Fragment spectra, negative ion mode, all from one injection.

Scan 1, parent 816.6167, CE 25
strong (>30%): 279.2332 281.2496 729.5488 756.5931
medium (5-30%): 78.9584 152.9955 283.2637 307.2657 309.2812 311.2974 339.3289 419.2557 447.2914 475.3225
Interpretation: A weak lead: PC O-36:2, C44H86NO7P, [M+HCOO]-. Confidence 0.51. RT 12.0 min.
Assigned peaks: 756.5931: C43H83NO7P- (C2H4O2 lost); 729.5488: C44H76NO5P-•; 447.2914: C30H39O3-; 311.2974: C20H39O2-; 309.2812: C20H37O2-; 307.2657: C20H35O2-; 281.2496: C18H33O2-; 279.2332: C18H31O2-; 152.9955: C3H6O5P-; 78.9584: O3P-

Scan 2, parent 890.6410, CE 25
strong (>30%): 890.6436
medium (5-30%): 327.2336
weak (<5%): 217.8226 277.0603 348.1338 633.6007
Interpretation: Ion C48H92NO11S-, likely [M-H]- of C48H93NO11S; structure open. This scan alone may not settle the call. Confidence 0.76. RT 12.2 min.
Assigned peaks: 890.6436: C48H92NO11S- (precursor); 633.6007: C45H77O-; 348.1338: C11H26NO9S-; 327.2336: C22H31O2-; 277.0603: C7H17O9S-

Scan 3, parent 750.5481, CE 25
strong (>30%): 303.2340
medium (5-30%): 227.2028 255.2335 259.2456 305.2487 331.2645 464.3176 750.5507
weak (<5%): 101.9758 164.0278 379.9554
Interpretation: Probably PE O-38:5, C43H78NO7P, as [M-H]-. Confidence 0.88. RT 12.0 min.
Assigned peaks: 750.5507: C43H77NO7P- (precursor); 331.2645: C22H35O2-; 305.2487: C20H33O2-; 303.2340: C20H31O2-; 255.2335: C16H31O2-; 227.2028: C14H27O2-

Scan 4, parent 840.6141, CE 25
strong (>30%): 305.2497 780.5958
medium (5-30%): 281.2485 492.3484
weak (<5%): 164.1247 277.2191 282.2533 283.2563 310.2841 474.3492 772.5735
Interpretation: Ion C47H87NO9P-, likely [M+HCOO]- of C46H86NO7P; structure open. Confidence 0.72. RT 12.1 min.
Assigned peaks: 780.5958: C45H83NO7P- (C2H4O2 lost); 492.3484: C25H51NO6P-; 305.2497: C20H33O2-; 281.2485: C18H33O2-

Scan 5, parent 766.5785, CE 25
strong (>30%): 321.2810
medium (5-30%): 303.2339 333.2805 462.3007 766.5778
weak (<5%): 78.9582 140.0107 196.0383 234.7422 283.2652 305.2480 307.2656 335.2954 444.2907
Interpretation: Best ion formula, uncertain: C44H81NO7P-. RT 12.2 min.
Assigned peaks: 766.5778: C44H81NO7P- (precursor); 462.3007: C23H45NO6P-; 333.2805: C22H37O2-; 321.2810: C21H37O2-; 307.2656: C20H35O2-; 303.2339: C20H31O2-; 283.2652: C18H35O2-

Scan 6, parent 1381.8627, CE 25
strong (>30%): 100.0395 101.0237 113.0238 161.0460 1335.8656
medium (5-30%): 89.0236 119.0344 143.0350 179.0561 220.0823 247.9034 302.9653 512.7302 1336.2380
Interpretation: The ion is C69H125N2O25-. RT 12.3 min.

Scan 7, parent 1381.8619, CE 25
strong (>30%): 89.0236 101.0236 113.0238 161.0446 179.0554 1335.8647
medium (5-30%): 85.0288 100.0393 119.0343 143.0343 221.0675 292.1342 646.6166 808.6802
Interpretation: Best ion formula, uncertain: C69H125N2O25-. This ion alone may not settle the call. RT 12.2 min.

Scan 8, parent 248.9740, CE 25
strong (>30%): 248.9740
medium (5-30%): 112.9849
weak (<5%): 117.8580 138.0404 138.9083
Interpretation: Reads as inorganic or metal-containing ion. Confidence 0.65. RT 12.3 min.

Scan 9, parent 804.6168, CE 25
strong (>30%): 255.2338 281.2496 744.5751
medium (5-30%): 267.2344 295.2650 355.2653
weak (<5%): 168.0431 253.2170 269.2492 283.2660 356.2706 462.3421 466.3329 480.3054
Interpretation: Ion C44H87NO9P-, likely [M+HCOO]- of C43H86NO7P; structure open. This scan alone may not settle the call. Confidence 0.85. The spectrum may be mixed. RT 12.0 min.
Assigned peaks: 355.2653: C24H35O2-; 295.2650: C19H35O2-; 281.2496: C18H33O2-; 267.2344: C17H31O2-; 255.2338: C16H31O2-

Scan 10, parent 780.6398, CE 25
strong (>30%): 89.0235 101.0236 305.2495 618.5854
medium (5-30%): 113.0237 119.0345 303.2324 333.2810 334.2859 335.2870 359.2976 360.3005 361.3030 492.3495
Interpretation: Ion C46H86NO8-, likely [M-H]- of C46H87NO8; structure open. This scan alone may not settle the call. Confidence 0.90. RT 12.1 min.
Assigned peaks: 618.5854: C40H76NO3- (C6H10O5 lost); 359.2976: C24H39O2-; 333.2810: C22H37O2-; 305.2495: C20H33O2-; 119.0345: C4H7O4-

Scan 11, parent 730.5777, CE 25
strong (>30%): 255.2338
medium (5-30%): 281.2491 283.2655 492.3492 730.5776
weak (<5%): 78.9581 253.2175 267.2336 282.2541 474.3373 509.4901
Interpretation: Ion C41H81NO7P-, likely [M-H]- of C41H82NO7P; structure open. Class: Glycerophospholipids. Confidence 0.93. RT 12.3 min.
Assigned peaks: 730.5776: C41H81NO7P- (precursor); 283.2655: C18H35O2-; 281.2491: C18H33O2-; 255.2338: C16H31O2-

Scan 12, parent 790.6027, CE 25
strong (>30%): 255.2339 281.2496 730.5786
medium (5-30%): 253.2186 267.2349 283.2655 329.2500 343.2665 357.2806 744.5582
weak (<5%): 269.2497 282.2517 466.3319 492.3504
Interpretation: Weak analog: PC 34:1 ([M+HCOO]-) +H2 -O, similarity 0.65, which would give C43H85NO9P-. RT 12.0 min.

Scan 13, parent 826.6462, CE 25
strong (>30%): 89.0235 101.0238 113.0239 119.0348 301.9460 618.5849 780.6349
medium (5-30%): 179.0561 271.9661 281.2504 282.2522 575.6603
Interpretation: The ion is C47H88NO10-. RT 12.1 min.

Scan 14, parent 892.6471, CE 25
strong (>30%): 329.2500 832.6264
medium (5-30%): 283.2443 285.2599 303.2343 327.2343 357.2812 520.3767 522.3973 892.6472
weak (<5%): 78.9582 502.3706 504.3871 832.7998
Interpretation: A weak lead: PC O-42:6, C50H90NO7P, [M+HCOO]-. Confidence 0.57. RT 12.3 min.
Assigned peaks: 892.6472: C51H91NO9P- (precursor); 832.6264: C49H87NO7P- (C2H4O2 lost); 522.3973: C34H52NO3-; 357.2812: C24H37O2-; 329.2500: C22H33O2-; 327.2343: C22H31O2-; 303.2343: C20H31O2-; 285.2599: C21H33-; 283.2443: C21H31-

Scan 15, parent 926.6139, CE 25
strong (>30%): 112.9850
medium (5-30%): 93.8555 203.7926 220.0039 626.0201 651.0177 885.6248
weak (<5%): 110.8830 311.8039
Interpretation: Best ion formula, uncertain: C48H90NNaO12P-. This ion alone may not settle the call. RT 12.2 min.

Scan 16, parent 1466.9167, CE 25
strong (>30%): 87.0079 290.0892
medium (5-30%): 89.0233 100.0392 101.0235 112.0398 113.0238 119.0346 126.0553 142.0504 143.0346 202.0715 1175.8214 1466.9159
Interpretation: [M-H]- of C73H133N3O26; a weak lead is GM2 d20:1/22:0, CCCCCCCCCCCCCCCC=CC(O)C(COC1OC(CO)C(OC2OC(CO)C(OC3OC(CO)C(O)C(O)C3NC(C)=O)C(OC3(C(=O)O)CC(O)C(NC(C)=O)C(C(O)C(O)CO)O3)C2O)C(O)C1O)NC(=O)CCCCCCCCCCCCCCCCCCCCC or something close to it. Confidence 0.52. RT 12.0 min.
Chance of each structure for C73H133N3O26 [M-H]-: GM2 d18:1/24:0, CCCCCCCCCCCCCC=CC(O)C(COC1OC(CO)C(OC2OC(CO)C(OC3OC(CO)C(O)C(O)C3NC(C)=O)C(OC3(C(=O)O)CC(O)C(NC(C)=O)C(C(O)C(O)CO)O3)C2O)C(O)C1O)NC(=O)CCCCCCCCCCCCCCCCCCCCCCC (0.30); GM2 d20:1/22:0, CCCCCCCCCCCCCCCC=CC(O)C(COC1OC(CO)C(OC2OC(CO)C(OC3OC(CO)C(O)C(O)C3NC(C)=O)C(OC3(C(=O)O)CC(O)C(NC(C)=O)C(C(O)C(O)CO)O3)C2O)C(O)C1O)NC(=O)CCCCCCCCCCCCCCCCCCCCC (0.14); something else (0.56)
Assigned peaks: 1466.9159: C73H132N3O26- (precursor); 290.0892: C11H16NO8-; 143.0346: C6H7O4-; 119.0346: C4H7O4-; 113.0238: C3H3N3O2-•; 112.0398: C5H6NO2-

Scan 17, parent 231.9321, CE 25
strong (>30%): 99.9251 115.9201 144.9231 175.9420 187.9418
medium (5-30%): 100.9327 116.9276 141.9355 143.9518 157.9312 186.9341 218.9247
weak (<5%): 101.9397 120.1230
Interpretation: Reads as inorganic or metal-containing ion. Confidence 0.80. RT 12.2 min.

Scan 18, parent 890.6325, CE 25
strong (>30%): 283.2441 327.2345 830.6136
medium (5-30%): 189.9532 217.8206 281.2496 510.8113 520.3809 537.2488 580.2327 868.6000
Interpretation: A weak lead: PC O-42:7, C50H88NO7P, [M+HCOO]-. Confidence 0.64. RT 12.0 min.
Assigned peaks: 520.3809: C34H50NO3-; 327.2345: C22H31O2-; 283.2441: C21H31-; 281.2496: C18H33O2-

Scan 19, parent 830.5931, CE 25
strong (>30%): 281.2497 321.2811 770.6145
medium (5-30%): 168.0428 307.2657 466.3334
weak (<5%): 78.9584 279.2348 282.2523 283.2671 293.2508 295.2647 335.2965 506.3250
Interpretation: Best ion formula, uncertain: C45H85NO10P-. Confidence 0.74. The spectrum may be mixed. RT 12.1 min.
Assigned peaks: 321.2811: C21H37O2-; 307.2657: C20H35O2-; 281.2497: C18H33O2-; 279.2348: C18H31O2-; 168.0428: C4H11NO4P-

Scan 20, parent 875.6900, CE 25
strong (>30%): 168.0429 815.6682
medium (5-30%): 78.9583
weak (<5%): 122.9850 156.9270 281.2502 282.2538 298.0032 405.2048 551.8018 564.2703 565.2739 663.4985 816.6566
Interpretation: Probably SM 42:1;O3, C47H95N2O7P, as [M+HCOO]-. Confidence 0.84. RT 12.1 min.
Assigned peaks: 815.6682: C46H92N2O7P- (C2H4O2 lost); 281.2502: C18H33O2-; 168.0429: C4H11NO4P-

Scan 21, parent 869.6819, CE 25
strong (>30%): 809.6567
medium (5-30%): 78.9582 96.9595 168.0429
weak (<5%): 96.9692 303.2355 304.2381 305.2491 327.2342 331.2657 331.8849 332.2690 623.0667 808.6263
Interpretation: Best ion formula, uncertain: C49H94N2O8P-. Confidence 0.75. RT 12.3 min.
Assigned peaks: 809.6567: C47H90N2O6P- (C2H4O2 lost); 168.0429: C4H11NO4P-

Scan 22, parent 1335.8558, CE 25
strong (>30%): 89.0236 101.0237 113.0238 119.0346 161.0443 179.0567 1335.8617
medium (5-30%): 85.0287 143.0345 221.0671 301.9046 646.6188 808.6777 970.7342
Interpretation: Best ion formula, uncertain: C68H123N2O23-. RT 12.2 min.

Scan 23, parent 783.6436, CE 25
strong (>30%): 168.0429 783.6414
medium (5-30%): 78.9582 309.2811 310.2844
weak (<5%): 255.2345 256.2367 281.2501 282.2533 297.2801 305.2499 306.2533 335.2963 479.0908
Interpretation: Probably SM 40:2;O2, C45H89N2O6P, as [M-H]-. Confidence 0.87. RT 12.3 min.
Assigned peaks: 783.6414: C45H88N2O6P- (precursor); 309.2811: C20H37O2-; 305.2499: C20H33O2-; 281.2501: C18H33O2-; 255.2345: C16H31O2-; 168.0429: C4H11NO4P-

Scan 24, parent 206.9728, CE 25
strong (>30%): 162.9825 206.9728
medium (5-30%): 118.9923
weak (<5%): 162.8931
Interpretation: Reads as inorganic or metal-containing ion. Confidence 0.80. RT 12.2 min.

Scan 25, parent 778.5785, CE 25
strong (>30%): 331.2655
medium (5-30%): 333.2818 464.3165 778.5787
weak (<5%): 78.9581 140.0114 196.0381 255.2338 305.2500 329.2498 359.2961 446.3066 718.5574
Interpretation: A weak lead: PE O-40:5, C45H82NO7P, [M-H]-. Confidence 0.52. RT 12.2 min.
Assigned peaks: 778.5787: C45H81NO7P- (precursor); 464.3165: C23H47NO6P-; 333.2818: C22H37O2-; 331.2655: C22H35O2-

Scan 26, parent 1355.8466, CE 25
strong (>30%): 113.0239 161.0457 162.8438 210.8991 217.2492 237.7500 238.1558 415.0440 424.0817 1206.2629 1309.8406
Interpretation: Best ion formula, uncertain: C67H123N2O25-. Confidence 0.59. RT 12.2 min.
Assigned peaks: 1309.8406: C66H121N2O23- (CH2O2 lost); 424.0817: C22H16O9-•; 161.0457: C6H9O5-; 113.0239: C5H5O3-

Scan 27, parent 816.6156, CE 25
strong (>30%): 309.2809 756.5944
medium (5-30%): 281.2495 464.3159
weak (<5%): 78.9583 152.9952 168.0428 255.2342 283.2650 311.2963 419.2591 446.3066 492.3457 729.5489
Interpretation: Best ion formula, uncertain: C45H87NO9P-. Confidence 0.58. RT 12.1 min.
Assigned peaks: 756.5944: C43H83NO7P- (C2H4O2 lost); 464.3159: C23H47NO6P-; 309.2809: C20H37O2-; 281.2495: C18H33O2-

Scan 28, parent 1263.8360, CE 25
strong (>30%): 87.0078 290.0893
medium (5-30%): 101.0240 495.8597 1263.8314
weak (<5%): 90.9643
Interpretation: [M-H]- of C65H120N2O21; a weak lead is GM3 d20:1/22:0, CCCCCCCCCCCCCCCC=CC(O)C(COC1OC(CO)C(OC2OC(CO)C(O)C(OC3(C(=O)O)CC(O)C(NC(C)=O)C(C(O)C(O)CO)O3)C2O)C(O)C1O)NC(=O)CCCCCCCCCCCCCCCCCCCCC or something close to it. Confidence 0.52. RT 12.3 min.
Chance of each structure for C65H120N2O21 [M-H]-: GM3 d18:1/24:0, CCCCCCCCCCCCCC=CC(O)C(COC1OC(CO)C(OC2OC(CO)C(O)C(OC3(C(=O)O)CC(O)C(NC(C)=O)C(C(O)C(O)CO)O3)C2O)C(O)C1O)NC(=O)CCCCCCCCCCCCCCCCCCCCCCC (0.11); GM3 d20:1/22:0, CCCCCCCCCCCCCCCC=CC(O)C(COC1OC(CO)C(OC2OC(CO)C(O)C(OC3(C(=O)O)CC(O)C(NC(C)=O)C(C(O)C(O)CO)O3)C2O)C(O)C1O)NC(=O)CCCCCCCCCCCCCCCCCCCCC (0.09); something else (0.80)
Assigned peaks: 1263.8314: C65H119N2O21- (precursor); 290.0893: C11H16NO8-; 101.0240: C4H5O3-

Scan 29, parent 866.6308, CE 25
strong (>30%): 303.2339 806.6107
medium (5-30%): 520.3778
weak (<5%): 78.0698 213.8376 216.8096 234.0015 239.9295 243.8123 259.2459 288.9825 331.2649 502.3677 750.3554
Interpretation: A weak lead: PC O-40:5, C48H88NO7P, [M+HCOO]-. Confidence 0.57. RT 12.2 min.
Assigned peaks: 806.6107: C47H85NO7P- (C2H4O2 lost); 520.3778: C27H55NO6P-; 303.2339: C20H31O2-

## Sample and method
Sample origin: Homo sapiens
MS platform: ABI Sciex 6600 TripleTOF
This injection: genotype: circLARP2 knockout; strain: PLC/PRF/5 (PLC) hepatocellular carcinoma cell line; material: Cultured cells; chromatography: HILIC; ACQUITY UPLC BEH Amide (100 x 2.1mm,1.7um)
Data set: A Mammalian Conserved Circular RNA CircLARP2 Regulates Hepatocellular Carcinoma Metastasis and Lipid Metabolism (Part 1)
